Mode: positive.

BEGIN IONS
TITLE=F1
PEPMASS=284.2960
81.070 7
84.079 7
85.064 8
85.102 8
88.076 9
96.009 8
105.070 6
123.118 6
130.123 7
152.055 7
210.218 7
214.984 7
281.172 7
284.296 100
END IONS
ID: Likely formula C18H37NO ([M+H]+, ion C18H38NO+). tR 4.1 min.

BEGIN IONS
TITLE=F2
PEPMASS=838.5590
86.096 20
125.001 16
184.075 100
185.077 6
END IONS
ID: Tentative composition C44H82NNaO10P+. Another ion of the same compound would help confirm this. tR 4.2 min.
Peak assignments: m/z 86.096 C5H12N+

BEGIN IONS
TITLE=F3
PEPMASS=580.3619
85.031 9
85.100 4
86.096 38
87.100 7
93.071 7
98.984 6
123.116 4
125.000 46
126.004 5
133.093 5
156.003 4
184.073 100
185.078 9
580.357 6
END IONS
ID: Likely formula C28H54NO9P ([M+H]+, ion C28H55NO9P+). Likely class: Glycerophospholipids. tR 4.2 min.
Peak assignments: m/z 580.357 C28H55NO9P+ precursor; m/z 123.116 C9H15+; m/z 98.984 H4O4P+; m/z 93.071 C7H9+; m/z 86.096 C5H12N+; m/z 85.100 C6H13+

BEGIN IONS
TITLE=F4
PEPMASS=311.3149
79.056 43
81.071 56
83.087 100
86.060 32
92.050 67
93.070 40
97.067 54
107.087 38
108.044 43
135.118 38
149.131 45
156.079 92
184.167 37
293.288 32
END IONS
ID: Small ions: 107.087 C8H11+, 97.067 C6H9O+, 86.060 C4H8NO+, 83.087 C6H11+, 81.071 C6H9+, 79.056 C6H7+. No formula scored well. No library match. tR 4.2 min.

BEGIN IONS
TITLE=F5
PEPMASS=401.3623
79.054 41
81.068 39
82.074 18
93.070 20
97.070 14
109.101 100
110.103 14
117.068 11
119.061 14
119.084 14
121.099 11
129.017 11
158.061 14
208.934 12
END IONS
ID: Tentative composition C24H49O4+. This scan alone may not settle the call. tR 4.2 min.
Peak assignments: m/z 121.099 C9H13+; m/z 119.084 C9H11+; m/z 117.068 C9H9+; m/z 109.101 C8H13+; m/z 93.070 C7H9+; m/z 79.054 C6H7+

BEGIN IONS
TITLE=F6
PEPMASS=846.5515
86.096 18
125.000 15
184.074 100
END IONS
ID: A weak lead: PC 36:4;O4, C44H80NO12P, [M+H]+. tR 4.2 min.
Peak assignments: m/z 86.096 C5H12N+

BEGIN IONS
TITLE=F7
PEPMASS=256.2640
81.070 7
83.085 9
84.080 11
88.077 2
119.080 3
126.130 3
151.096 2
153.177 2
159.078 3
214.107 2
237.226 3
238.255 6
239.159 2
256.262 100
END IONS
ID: Likely formula C16H33NO ([M+H]+, ion C16H34NO+). tR 4.2 min.
Peak assignments: m/z 256.262 C16H34NO+ precursor; m/z 238.255 C16H32N+ (loss of H2O); m/z 126.130 C8H16N+; m/z 88.077 C4H10NO+; m/z 84.080 C5H10N+; m/z 83.085 C6H11+; m/z 81.070 C6H9+

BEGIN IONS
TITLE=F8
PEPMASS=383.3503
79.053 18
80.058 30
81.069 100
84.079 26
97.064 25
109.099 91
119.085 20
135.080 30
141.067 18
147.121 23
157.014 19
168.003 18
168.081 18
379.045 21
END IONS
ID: Tentative composition C24H47O3+. This scan alone may not settle the call. tR 4.3 min.

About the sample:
Sample origin: Mus musculus
Acquired on: maXis
Material: heart tissue
Health: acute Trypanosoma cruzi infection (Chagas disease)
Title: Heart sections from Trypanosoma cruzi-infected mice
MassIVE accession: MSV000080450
